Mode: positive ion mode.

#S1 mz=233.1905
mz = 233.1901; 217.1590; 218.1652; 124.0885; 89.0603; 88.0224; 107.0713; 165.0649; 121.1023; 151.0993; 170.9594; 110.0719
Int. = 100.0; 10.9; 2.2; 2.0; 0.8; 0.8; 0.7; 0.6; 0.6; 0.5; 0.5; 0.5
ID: Best ion formula, uncertain: C16H25O+. Confidence 0.52. Retention time: 300 s.
Peaks:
  217.1590: C15H21O+
  233.1901: C16H25O+ (precursor)
Candidates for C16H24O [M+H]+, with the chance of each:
  1-(3,5-ditert-butylphenyl)ethanone, CC(=O)c1cc(C(C)(C)C)cc(C(C)(C)C)c1 0.17
  other 0.83

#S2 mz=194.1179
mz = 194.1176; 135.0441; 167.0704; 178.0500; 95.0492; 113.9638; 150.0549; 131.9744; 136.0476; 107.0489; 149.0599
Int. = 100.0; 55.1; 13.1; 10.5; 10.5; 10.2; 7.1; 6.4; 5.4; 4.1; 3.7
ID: C11H16NO2+; most likely C11H15NO2 as [M+H]+. No structure assigned. Confidence 0.73. Retention time: 302 s.
Peaks:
  95.0492: C6H7O+
  107.0489: C7H7O+
  135.0441: C8H7O2+
  149.0599: C9H9O2+
  150.0549: C8H8NO2+
  194.1176: C11H16NO2+ (precursor)

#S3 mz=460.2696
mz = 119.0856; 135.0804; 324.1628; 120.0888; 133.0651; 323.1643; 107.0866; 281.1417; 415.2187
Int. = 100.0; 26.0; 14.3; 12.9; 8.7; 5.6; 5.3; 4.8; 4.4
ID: C26H38NO6+; most likely C26H34O6 as [M+NH4]+. No structure assigned. A better scan would help confirm this. Confidence 0.76. Retention time: 302 s.
Peaks:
  107.0866: C8H11+
  119.0856: C9H11+
  133.0651: C9H9O+
  135.0804: C9H11O+

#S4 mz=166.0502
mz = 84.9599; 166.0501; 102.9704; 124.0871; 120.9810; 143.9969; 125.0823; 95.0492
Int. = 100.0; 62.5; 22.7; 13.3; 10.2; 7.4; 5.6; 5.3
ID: Probably not a sample metabolite as such: calcium adduct ion, CaC2H12N3O3+. Confidence 0.59. Retention time: 303 s.

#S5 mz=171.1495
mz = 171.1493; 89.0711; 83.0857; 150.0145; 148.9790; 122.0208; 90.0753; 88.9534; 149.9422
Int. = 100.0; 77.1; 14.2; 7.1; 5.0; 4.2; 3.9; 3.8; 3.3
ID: C9H19N2O+; most likely C9H18N2O as [M+H]+. No structure assigned. A better scan would help confirm this. Confidence 0.87. Retention time: 303 s.
Peaks:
  83.0857: C6H11+
  89.0711: C3H9N2O+
  171.1493: C9H19N2O+ (precursor)
Candidates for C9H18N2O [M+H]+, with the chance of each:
  1-Cyclohexyl-3-ethylurea, CCNC(=O)NC1CCCCC1 0.11
  other 0.89

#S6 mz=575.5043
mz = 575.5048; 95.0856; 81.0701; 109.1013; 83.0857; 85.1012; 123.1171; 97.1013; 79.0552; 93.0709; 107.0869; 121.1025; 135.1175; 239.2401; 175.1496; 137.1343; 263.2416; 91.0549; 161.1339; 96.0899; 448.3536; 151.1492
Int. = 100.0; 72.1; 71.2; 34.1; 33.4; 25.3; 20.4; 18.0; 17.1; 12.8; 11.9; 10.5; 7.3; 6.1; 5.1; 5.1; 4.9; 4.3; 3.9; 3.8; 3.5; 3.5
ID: Best ion formula, uncertain: C37H67O4+. A better scan would help confirm this. Confidence 0.79. Retention time: 305 s.
Peaks:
  79.0552: C6H7+
  81.0701: C6H9+
  83.0857: C6H11+
  85.1012: C6H13+
  91.0549: C7H7+
  93.0709: C7H9+
  95.0856: C7H11+
  97.1013: C7H13+
  109.1013: C8H13+
  123.1171: C9H15+
  135.1175: C10H15+
  151.1492: C11H19+
  575.5048: C37H67O4+ (precursor)

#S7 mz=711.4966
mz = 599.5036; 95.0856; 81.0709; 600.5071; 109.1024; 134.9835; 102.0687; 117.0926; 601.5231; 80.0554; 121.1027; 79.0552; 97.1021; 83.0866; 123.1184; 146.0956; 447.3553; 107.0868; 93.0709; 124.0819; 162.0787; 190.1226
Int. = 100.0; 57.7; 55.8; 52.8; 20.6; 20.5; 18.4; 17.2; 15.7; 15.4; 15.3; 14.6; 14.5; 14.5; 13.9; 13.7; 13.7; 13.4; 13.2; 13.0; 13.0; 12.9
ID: [M+H]+ of C40H71O8P; probably CCCCCC=CCC=CCCCCCCCC(=O)OCC(COP(=O)(O)OC)OC(=O)CCCCCCCC=CCC=CCCCCC or a near isomer. Confidence 0.75. Retention time: 306 s.
Peaks:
  79.0552: C6H7+
  81.0709: C6H9+
  83.0866: C6H11+
  93.0709: C7H9+
  95.0856: C7H11+
  97.1021: C7H13+
  134.9835: C3H4O4P+
  599.5036: C39H67O4+
  601.5231: C39H69O4+
Candidates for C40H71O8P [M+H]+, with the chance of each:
  CCCCCC=CCC=CCCCCCCCC(=O)OCC(COP(=O)(O)OC)OC(=O)CCCCCCCC=CCC=CCCCCC 0.21
  other 0.79

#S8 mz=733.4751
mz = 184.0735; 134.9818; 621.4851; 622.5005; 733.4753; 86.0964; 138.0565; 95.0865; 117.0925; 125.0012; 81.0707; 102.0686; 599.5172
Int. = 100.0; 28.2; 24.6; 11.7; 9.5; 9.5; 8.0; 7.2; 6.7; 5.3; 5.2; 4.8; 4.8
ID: No formula scored well. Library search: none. Retention time: 307 s.

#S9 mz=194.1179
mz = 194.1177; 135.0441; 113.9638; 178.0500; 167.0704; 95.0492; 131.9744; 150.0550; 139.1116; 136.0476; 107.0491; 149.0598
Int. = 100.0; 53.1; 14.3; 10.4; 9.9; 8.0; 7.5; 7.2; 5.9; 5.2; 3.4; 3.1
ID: C11H16NO2+; most likely C11H15NO2 as [M+H]+. No structure assigned. Confidence 0.72. Retention time: 308 s.
Peaks:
  95.0492: C6H7O+
  107.0491: C7H7O+
  135.0441: C8H7O2+
  139.1116: C9H15O+
  149.0598: C9H9O2+
  150.0550: C8H8NO2+
  194.1177: C11H16NO2+ (precursor)

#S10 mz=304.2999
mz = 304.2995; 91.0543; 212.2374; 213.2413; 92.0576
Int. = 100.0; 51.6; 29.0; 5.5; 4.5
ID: [M]+ of C21H38N; a weak lead is Benzododecinium, CCCCCCCCCCCC[N+](C)(C)Cc1ccccc1 or something close to it. Class: Benzene and substituted derivatives. Confidence 0.67. Retention time: 308 s.
Peaks:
  91.0543: C7H7+
  212.2374: C14H30N+
  304.2995: C21H38N+ (precursor)
Candidates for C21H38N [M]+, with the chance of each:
  Benzododecinium, CCCCCCCCCCCC[N+](C)(C)Cc1ccccc1 0.67
  other 0.33

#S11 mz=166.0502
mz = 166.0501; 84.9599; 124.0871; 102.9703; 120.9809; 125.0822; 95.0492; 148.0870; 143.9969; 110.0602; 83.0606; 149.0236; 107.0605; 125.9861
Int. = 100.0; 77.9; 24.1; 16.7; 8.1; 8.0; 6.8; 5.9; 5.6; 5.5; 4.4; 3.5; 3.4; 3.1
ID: Ion formula C8H8NO3+; adduct and structure open. A better scan would help confirm this. Some main peaks are unassigned, so the spectrum may be mixed. Retention time: 309 s.

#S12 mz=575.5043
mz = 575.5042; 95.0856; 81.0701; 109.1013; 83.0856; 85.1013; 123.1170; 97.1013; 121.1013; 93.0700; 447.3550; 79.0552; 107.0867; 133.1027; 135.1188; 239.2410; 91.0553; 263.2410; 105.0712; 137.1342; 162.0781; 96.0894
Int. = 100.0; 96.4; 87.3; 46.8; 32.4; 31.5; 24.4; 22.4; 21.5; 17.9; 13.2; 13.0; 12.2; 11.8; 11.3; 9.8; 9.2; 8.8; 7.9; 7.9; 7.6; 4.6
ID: Best ion formula, uncertain: C37H67O4+. This spectrum alone may not be enough to confirm it. Confidence 0.55. Retention time: 311 s.
Peaks:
  79.0552: C6H7+
  81.0701: C6H9+
  83.0856: C6H11+
  85.1013: C6H13+
  91.0553: C7H7+
  93.0700: C7H9+
  95.0856: C7H11+
  97.1013: C7H13+
  109.1013: C8H13+
  121.1013: C9H13+
  123.1170: C9H15+
  575.5042: C37H67O4+ (precursor)

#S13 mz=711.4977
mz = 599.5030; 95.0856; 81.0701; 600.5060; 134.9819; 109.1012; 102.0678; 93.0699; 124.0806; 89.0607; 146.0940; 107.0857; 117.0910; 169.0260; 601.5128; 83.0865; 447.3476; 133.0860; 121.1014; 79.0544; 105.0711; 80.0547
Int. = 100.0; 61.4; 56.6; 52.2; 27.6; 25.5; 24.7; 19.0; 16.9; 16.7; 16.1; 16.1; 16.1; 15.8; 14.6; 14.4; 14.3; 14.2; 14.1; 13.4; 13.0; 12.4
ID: [M+H]+ of C40H71O8P; probably CCCCCC=CCC=CCCCCCCCC(=O)OCC(COP(=O)(O)OC)OC(=O)CCCCCCCC=CCC=CCCCCC or a near isomer. Confidence 0.76. Retention time: 312 s.
Peaks:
  79.0544: C6H7+
  81.0701: C6H9+
  83.0865: C6H11+
  93.0699: C7H9+
  95.0856: C7H11+
  107.0857: C8H11+
  109.1012: C8H13+
  117.0910: C6H13O2+
  121.1014: C9H13+
  169.0260: C4H10O5P+
  447.3476: C28H47O4+
  599.5030: C39H67O4+
Candidates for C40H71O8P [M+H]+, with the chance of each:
  CCCCCC=CCC=CCCCCCCCC(=O)OCC(COP(=O)(O)OC)OC(=O)CCCCCCCC=CCC=CCCCCC 0.21
  other 0.79

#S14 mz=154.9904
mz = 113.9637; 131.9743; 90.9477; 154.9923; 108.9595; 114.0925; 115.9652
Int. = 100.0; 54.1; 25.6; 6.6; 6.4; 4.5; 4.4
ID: Likely inorganic or metal-containing ion. Confidence 0.80. Retention time: 315 s.

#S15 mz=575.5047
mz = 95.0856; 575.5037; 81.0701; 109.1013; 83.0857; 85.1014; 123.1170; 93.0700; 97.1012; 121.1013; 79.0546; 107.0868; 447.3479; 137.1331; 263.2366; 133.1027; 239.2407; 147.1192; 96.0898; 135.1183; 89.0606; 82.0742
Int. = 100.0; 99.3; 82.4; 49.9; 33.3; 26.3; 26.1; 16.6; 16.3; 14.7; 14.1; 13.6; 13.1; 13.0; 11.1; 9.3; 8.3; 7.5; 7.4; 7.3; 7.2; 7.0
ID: Tentative formulas, best first: C37H67O4+, score 0.73. If right, neutral C37H66O4, [M+H]+. If C37H67O4+: fragment formulas: 447.3479 C28H47O4+, 263.2366 C18H31O+, 137.1331 C10H17+, 123.1170 C9H15+, 121.1013 C9H13+, 109.1013 C8H13+, 97.1012 C7H13+, 95.0856 C7H11+, 93.0700 C7H9+, 85.1014 C6H13+, 83.0857 C6H11+, 81.0701 C6H9+, 79.0546 C6H7+. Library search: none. Retention time: 316 s.

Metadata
Species: Zea mays with Bacillus subtilis
Instrument: Q-Exactive
Preparation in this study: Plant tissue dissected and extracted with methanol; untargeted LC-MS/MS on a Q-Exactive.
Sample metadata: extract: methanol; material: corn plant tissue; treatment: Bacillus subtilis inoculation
Dataset: Corn-Bacillus Interaction V
Tags: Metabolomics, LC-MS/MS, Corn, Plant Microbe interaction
